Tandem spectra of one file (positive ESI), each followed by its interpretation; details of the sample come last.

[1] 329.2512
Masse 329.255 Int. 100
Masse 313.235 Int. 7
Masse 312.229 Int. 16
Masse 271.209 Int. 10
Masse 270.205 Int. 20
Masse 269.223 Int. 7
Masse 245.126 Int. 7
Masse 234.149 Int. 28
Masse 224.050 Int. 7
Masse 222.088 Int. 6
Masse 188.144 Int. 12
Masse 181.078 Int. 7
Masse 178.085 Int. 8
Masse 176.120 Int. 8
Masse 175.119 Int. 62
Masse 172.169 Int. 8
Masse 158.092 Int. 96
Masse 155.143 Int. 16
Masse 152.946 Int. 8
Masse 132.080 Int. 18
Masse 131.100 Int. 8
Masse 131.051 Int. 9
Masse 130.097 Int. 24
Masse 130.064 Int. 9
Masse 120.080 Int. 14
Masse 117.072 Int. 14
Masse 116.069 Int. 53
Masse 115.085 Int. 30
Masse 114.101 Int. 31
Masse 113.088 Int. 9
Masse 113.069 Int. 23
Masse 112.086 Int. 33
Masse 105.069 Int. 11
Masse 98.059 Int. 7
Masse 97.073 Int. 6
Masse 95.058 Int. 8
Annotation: Tentatively C10:0 N-Acyl Arginine, CCCCCCCCCC(=O)NC(CCCNC(=N)N)C(=O)O or a related isomer (C16H32N4O3, [M+H]+). The candidate was generated in silico. Estimated probability 0.74. Observed at 7.0 min.
Annotated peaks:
- 329.255 C16H33N4O3+ (precursor)
- 312.229 C16H30N3O3+
- 271.209 C13H27N4O2+
- 270.205 C15H28NO3+
- 269.223 C15H29N2O2+
- 188.144 C13H18N+
- 178.085 C10H12NO2+
- 175.119 C6H15N4O2+
- 172.169 C10H22NO+
- 158.092 C6H12N3O2+
- 155.143 C10H19O+
- 132.080 C9H10N+
- 130.097 C5H12N3O+
- 130.064 C9H8N+
- 116.069 C5H10NO2+
- 115.085 C5H11N2O+
- 114.101 C5H12N3+
- 113.069 C5H9N2O+
- 112.086 C5H10N3+
- 105.069 C8H9+
- 98.059 C5H8NO+
Chance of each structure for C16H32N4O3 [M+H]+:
- C10:0 N-Acyl Arginine, CCCCCCCCCC(=O)NC(CCCNC(=N)N)C(=O)O (in silico): 74%
- other: 26%

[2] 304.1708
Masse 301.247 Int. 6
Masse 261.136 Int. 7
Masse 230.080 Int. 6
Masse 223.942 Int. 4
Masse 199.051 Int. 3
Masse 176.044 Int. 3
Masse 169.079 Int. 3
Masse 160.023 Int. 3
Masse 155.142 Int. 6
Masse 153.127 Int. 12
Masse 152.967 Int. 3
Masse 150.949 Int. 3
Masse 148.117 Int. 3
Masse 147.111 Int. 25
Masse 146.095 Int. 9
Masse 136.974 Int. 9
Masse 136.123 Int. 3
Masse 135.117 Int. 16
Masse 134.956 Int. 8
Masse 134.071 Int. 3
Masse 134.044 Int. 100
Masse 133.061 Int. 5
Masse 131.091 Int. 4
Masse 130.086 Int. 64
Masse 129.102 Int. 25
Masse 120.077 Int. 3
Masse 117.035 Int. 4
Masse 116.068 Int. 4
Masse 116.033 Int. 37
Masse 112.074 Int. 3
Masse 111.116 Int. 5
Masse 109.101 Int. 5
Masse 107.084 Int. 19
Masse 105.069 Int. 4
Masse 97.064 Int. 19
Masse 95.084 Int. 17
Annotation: Small ions: 135.117 C10H15+, 116.033 C4H6NO3+, 111.116 C8H15+, 109.101 C8H13+. Observed at 6.8 min.

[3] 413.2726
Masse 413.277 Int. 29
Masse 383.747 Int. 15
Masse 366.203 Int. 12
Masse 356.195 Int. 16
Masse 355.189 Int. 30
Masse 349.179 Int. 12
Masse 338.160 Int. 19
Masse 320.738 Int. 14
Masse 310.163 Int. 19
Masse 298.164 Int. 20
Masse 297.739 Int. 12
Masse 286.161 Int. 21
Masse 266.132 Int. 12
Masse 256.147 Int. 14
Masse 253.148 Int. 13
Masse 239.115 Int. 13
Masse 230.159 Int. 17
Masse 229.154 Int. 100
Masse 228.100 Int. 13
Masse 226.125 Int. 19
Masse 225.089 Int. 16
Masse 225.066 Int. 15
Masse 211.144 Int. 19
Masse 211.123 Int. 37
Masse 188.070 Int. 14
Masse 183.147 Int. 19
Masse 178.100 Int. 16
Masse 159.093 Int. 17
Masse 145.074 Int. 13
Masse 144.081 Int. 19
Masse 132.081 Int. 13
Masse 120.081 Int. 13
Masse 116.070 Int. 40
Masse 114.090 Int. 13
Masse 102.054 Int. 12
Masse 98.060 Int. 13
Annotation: Small ions: 116.070 C5H10NO2+, 102.054 C4H8NO2+. Observed at 6.6 min.

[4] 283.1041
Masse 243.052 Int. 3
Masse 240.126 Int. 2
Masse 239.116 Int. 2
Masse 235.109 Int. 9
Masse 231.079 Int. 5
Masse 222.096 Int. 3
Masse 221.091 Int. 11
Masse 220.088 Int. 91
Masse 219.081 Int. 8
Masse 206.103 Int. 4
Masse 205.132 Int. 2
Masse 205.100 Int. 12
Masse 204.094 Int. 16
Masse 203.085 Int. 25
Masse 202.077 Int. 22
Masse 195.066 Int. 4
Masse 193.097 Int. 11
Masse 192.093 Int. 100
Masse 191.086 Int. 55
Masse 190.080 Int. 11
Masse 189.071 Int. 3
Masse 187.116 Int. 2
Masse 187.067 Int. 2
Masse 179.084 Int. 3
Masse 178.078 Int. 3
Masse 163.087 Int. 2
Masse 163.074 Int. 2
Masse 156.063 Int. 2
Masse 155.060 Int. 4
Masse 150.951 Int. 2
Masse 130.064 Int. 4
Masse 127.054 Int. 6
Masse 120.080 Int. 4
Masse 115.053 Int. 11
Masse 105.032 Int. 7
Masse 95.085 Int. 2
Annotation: Likely calcium adduct ion: CaC13H23O2S+. Estimated probability 0.59. Observed at 6.7 min.

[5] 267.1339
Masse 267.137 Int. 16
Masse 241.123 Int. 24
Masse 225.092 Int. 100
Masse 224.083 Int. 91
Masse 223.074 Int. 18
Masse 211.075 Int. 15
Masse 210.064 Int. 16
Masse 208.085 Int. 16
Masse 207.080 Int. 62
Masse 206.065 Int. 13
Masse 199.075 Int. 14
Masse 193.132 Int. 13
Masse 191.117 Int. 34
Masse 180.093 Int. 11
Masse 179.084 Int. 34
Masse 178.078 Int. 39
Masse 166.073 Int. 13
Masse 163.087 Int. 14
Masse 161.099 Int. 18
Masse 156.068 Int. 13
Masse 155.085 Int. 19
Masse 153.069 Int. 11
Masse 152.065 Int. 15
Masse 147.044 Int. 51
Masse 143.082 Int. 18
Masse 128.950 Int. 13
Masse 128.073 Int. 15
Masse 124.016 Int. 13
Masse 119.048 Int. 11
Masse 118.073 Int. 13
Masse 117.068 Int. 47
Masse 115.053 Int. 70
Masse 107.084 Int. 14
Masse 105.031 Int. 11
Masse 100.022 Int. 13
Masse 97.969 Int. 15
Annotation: Mass differences fit C2H2O3 to 193.132. Ranked ion formulas (unconfirmed): C18H19O2+, score 0.42. Observed at 6.8 min.

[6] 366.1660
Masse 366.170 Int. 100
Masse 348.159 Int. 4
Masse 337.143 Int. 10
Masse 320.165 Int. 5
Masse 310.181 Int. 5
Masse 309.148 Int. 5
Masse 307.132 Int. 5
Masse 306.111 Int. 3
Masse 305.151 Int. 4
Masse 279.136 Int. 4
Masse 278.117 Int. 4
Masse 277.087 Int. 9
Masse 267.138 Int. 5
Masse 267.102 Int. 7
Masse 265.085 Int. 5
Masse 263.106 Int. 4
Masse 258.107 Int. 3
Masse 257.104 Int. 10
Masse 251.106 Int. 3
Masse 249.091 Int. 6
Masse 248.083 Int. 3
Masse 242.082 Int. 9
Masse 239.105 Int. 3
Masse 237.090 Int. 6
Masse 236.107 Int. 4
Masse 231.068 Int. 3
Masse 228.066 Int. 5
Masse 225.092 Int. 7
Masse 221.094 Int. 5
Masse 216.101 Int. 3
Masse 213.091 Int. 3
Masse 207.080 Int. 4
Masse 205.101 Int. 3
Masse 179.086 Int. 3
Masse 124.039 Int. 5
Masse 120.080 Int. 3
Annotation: Best ion formula, uncertain: C22H24NO4+. A better scan would help confirm this. Estimated probability 0.74. Observed at 6.7 min.
Annotated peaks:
- 366.170 C22H24NO4+ (precursor)
- 348.159 C22H22NO3+
- 337.143 C21H21O4+
- 320.165 C21H22NO2+
- 310.181 C20H24NO2+
- 309.148 C20H21O3+
- 307.132 C20H19O3+
- 306.111 C19H16NO3+
- 305.151 C21H21O2+
- 279.136 C19H19O2+
- 278.117 C18H16NO2+
- 267.138 C18H19O2+
- 267.102 C17H15O3+
- 265.085 C17H13O3+
- 263.106 C18H15O2+
- 251.106 C17H15O2+
- 249.091 C17H13O2+
- 242.082 C14H12NO3+
- 239.105 C16H15O2+
- 237.090 C16H13O2+
- 236.107 C16H14NO+
- 228.066 C13H10NO3+
- 225.092 C15H13O2+
- 221.094 C16H13O+
- 216.101 C13H14NO2+
- 213.091 C14H13O2+
- 207.080 C15H11O+
- 205.101 C16H13+
- 179.086 C14H11+
- 124.039 C6H6NO2+

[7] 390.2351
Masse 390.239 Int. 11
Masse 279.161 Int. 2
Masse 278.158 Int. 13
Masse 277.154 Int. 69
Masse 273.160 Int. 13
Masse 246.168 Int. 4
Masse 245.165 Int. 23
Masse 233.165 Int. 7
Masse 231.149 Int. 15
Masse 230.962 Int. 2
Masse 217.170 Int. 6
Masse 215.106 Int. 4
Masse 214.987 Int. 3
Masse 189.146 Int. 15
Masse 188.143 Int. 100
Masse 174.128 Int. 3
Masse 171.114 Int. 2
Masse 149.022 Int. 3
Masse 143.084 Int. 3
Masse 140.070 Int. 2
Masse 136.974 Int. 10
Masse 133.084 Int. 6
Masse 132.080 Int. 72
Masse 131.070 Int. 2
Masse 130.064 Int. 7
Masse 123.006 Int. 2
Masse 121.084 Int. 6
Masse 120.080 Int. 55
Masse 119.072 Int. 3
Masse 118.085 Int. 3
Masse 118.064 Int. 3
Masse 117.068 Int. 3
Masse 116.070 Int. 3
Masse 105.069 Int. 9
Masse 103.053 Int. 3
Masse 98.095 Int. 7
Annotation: Best ion formula, uncertain: C21H32N3O4+. Estimated probability 0.78. Observed at 6.9 min.
Annotated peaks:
- 390.239 C21H32N3O4+ (precursor)
- 273.160 C16H21N2O2+
- 245.165 C15H21N2O+
- 233.165 C14H21N2O+
- 231.149 C14H19N2O+
- 217.170 C14H21N2+
- 188.143 C13H18N+
- 132.080 C9H10N+
- 130.064 C9H8N+
- 105.069 C8H9+
- 98.095 C6H12N+

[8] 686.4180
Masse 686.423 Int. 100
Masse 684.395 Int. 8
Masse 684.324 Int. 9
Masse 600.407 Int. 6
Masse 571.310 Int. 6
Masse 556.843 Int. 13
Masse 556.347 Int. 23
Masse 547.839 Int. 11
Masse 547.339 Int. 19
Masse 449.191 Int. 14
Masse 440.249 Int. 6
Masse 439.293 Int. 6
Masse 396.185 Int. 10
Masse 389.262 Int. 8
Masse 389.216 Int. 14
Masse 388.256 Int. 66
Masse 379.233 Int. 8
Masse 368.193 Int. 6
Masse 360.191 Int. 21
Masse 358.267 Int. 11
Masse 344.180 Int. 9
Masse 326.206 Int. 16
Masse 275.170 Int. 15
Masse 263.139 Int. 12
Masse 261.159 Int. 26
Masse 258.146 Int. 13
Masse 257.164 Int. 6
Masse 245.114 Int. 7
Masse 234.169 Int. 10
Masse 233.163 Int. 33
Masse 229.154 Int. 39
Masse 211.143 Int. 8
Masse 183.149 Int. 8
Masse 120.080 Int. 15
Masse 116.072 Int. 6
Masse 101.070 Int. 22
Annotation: Small ions: 116.072 C5H10NO2+, 101.070 C4H9N2O+. Observed at 6.6 min.

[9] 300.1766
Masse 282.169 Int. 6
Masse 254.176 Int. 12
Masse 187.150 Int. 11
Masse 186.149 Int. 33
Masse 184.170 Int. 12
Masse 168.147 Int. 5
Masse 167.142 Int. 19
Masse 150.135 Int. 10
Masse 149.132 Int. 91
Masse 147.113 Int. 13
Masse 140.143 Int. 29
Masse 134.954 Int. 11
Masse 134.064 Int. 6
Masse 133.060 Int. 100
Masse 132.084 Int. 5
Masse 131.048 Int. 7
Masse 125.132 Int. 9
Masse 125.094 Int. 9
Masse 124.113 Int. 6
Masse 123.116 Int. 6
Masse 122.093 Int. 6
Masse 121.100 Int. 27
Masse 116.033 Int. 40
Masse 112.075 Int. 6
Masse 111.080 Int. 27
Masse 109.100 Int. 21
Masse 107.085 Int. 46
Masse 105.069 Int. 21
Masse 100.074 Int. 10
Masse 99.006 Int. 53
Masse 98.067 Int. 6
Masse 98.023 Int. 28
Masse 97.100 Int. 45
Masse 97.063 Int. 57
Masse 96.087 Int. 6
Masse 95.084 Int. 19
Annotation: Mass differences fit C8H13NO5 to 97.100. Small ions: 140.143 C9H18N+, 125.132 C9H17+, 124.113 C8H14N+, 116.033 C4H6NO3+, 97.100 C7H13+. Observed at 7.0 min.

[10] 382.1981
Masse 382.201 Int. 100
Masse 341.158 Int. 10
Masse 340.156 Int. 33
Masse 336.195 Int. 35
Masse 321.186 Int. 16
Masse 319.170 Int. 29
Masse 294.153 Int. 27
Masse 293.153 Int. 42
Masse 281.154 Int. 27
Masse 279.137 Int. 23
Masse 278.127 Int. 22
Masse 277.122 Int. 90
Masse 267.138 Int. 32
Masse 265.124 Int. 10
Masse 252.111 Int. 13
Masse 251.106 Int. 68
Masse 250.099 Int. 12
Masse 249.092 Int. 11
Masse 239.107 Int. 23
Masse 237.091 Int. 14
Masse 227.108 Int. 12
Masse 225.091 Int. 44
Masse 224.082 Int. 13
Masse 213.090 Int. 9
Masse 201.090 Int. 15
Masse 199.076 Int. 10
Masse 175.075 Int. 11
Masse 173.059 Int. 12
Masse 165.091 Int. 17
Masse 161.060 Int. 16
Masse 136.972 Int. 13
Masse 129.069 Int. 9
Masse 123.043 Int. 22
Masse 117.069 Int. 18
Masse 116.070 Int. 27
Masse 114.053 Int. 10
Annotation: Mass differences fit CH2O2 to 336.195. Ranked ion formulas (unconfirmed): C23H28NO4+, score 0.81; C20H32NO4S+, score 0.11. Assuming C23H28NO4+: fragments: 340.156 C20H22NO4+, 336.195 C22H26NO2+, 321.186 C22H25O2+, 319.170 C22H23O2+, 293.153 C20H21O2+, 281.154 C19H21O2+, 279.137 C19H19O2+, 277.122 C19H17O2+, 267.138 C18H19O2+, 265.124 C18H17O2+, 251.106 C17H15O2+, 249.092 C17H13O2+, 239.107 C16H15O2+, 237.091 C16H13O2+, 227.108 C15H15O2+, 225.091 C15H13O2+, 213.090 C14H13O2+, 201.090 C13H13O2+, 199.076 C13H11O2+, 175.075 C11H11O2+, 173.059 C11H9O2+, 165.091 C10H13O2+, 161.060 C10H9O2+, 129.069 C10H9+, 123.043 C7H7O2+, 117.069 C9H9+, 116.070 C5H10NO2+, 114.053 C5H8NO2+. Observed at 6.8 min.

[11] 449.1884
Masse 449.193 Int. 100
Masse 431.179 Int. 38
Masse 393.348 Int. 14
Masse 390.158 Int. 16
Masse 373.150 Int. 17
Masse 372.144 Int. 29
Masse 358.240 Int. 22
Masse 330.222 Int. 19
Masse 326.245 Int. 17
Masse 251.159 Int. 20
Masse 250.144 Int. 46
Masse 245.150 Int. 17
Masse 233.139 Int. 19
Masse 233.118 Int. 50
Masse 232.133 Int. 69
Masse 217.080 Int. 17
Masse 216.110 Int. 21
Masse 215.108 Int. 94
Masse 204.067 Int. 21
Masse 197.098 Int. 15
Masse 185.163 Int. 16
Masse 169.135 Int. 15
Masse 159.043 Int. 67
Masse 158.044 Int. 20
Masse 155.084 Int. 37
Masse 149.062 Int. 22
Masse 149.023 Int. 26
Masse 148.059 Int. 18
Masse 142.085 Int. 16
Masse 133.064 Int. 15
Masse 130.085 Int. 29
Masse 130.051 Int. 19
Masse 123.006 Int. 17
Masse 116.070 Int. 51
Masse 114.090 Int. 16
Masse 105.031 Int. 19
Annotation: Best ion formula, uncertain: C22H29N2O8+. Estimated probability 0.58. Observed at 6.6 min.
Annotated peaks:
- 449.193 C22H29N2O8+ (precursor)
- 431.179 C22H27N2O7+
- 372.144 C20H22NO6+
- 251.159 C10H23N2O5+
- 250.144 C14H20NO3+
- 233.118 C14H17O3+
- 232.133 C14H18NO2+
- 217.080 C8H13N2O5+
- 215.108 C14H15O2+
- 185.163 C10H21N2O+
- 159.043 C10H7O2+
- 158.044 C6H8NO4+
- 155.084 C12H11+
- 149.023 C8H5O3+
- 148.059 C5H10NO4+
- 142.085 C7H12NO2+
- 133.064 C9H9O+
- 130.085 C6H12NO2+
- 116.070 C5H10NO2+
- 114.090 C6H12NO+
- 105.031 C7H5O+
Chance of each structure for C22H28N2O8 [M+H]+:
- CC(=O)NC1CC(=O)OC1C(O)C(=O)NC(CC(C)C)C1Cc2cccc(O)c2C(=O)O1: 21%
- other: 79%

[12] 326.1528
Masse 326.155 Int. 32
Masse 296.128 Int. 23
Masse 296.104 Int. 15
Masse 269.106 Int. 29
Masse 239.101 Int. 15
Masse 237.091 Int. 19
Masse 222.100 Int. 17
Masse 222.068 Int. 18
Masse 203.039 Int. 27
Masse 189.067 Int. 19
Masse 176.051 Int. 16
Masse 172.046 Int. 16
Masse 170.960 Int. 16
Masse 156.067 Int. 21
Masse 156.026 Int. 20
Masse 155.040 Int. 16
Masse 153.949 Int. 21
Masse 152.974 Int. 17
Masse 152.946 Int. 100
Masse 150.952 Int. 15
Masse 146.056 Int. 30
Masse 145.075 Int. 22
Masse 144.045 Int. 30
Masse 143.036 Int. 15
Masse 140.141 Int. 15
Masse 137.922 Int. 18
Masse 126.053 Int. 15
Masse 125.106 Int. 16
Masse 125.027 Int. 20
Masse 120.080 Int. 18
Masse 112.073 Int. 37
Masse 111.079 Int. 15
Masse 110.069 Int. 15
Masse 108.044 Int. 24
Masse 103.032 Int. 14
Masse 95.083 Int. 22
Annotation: Best ion formula, uncertain: C14H25NNaO6+. This ion alone may not settle the call. Observed at 6.8 min.

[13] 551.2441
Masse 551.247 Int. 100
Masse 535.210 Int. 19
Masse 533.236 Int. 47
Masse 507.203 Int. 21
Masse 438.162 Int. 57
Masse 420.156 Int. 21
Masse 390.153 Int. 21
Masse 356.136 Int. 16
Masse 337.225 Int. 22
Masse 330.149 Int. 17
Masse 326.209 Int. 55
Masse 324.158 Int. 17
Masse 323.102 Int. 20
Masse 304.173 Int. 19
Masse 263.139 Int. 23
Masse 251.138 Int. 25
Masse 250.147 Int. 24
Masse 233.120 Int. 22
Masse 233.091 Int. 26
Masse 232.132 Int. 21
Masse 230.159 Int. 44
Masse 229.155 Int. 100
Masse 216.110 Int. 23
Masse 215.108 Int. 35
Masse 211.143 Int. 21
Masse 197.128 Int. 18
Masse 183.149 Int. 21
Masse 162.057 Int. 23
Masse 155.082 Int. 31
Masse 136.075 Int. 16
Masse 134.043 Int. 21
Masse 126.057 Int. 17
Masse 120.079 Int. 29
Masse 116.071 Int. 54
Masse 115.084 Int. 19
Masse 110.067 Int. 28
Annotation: Mass differences fit H2O to 533.236. Small ions: 116.071 C5H10NO2+, 115.084 C5H11N2O+. Ranked ion formulas (unconfirmed): C27H36N4NaO7+, score 0.11. Observed at 6.7 min.

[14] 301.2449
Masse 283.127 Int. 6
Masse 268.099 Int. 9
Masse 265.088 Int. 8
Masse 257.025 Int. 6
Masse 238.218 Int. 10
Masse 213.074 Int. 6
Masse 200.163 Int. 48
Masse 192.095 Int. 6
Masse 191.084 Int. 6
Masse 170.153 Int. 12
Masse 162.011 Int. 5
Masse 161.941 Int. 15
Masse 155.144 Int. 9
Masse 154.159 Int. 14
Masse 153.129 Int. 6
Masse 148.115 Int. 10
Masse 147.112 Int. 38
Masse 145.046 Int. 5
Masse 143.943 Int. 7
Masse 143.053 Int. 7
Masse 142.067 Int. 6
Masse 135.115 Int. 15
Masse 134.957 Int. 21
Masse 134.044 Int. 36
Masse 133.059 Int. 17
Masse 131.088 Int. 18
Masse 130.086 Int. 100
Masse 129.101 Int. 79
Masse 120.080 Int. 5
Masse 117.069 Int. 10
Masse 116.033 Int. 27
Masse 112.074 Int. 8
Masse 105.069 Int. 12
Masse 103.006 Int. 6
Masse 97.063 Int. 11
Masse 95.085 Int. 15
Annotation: C16H33N2O3+; most likely C16H32N2O3 as [M+H]+. No structure assigned. Class: Carboxylic acids and derivatives. Estimated probability 0.95. Observed at 6.9 min.
Annotated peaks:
- 200.163 C11H22NO2+
- 170.153 C10H20NO+
- 155.144 C10H19O+
- 154.159 C10H20N+
- 147.112 C6H15N2O2+
- 135.115 C10H15+
- 133.059 C4H9N2O3+
- 130.086 C6H12NO2+
- 129.101 C6H13N2O+
- 117.069 C9H9+
- 116.033 C4H6NO3+
- 112.074 C6H10NO+
- 105.069 C8H9+
- 97.063 C6H9O+
- 95.085 C7H11+
Chance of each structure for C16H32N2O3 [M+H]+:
- Lys-C10:0, CCCCCCCCCC(=O)NC(CCCCN)C(=O)O: 30%
- other: 70%

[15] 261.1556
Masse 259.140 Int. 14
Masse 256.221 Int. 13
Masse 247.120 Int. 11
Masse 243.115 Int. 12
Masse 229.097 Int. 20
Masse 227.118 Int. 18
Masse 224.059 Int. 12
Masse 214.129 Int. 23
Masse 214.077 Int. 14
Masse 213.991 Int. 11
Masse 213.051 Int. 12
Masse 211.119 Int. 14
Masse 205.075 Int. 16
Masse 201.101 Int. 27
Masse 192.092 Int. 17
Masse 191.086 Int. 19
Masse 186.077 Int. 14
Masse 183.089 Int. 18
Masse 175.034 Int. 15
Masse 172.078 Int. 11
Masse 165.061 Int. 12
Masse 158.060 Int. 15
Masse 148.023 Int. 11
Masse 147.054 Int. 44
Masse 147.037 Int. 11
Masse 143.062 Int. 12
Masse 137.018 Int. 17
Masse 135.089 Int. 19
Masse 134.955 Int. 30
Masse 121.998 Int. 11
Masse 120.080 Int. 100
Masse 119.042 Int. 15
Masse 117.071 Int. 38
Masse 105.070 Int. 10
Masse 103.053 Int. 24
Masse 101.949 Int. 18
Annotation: Ranked ion formulas (unconfirmed): C15H21N2O2+, score 0.13. Observed at 6.9 min.

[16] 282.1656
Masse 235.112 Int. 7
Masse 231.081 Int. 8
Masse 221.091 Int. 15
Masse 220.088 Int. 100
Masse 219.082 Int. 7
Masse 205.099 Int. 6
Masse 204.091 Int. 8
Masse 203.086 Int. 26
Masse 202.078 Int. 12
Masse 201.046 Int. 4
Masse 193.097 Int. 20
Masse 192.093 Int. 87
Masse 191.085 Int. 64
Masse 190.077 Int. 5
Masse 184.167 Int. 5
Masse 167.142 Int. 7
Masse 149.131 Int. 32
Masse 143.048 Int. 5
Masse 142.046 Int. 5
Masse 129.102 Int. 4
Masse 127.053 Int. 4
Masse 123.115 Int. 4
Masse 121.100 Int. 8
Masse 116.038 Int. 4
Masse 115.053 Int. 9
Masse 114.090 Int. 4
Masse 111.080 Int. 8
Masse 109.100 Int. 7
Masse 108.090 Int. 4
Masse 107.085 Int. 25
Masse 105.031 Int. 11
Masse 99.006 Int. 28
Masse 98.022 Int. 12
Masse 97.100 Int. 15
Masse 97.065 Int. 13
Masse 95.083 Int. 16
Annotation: Best ion formula, uncertain: C13H25NNaO4+. This ion alone may not settle the call. Observed at 7.0 min.

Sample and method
Sample origin: Photorhabdus or Xenorhabdus
MS platform: impact
Preparation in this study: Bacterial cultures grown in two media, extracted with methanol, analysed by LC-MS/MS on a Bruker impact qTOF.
Material: bacterial culture extract
Method: Bruker impact qTOF LC-MS/MS
Extract: methanol
Dataset: PhotoXeno Thai screen
MassIVE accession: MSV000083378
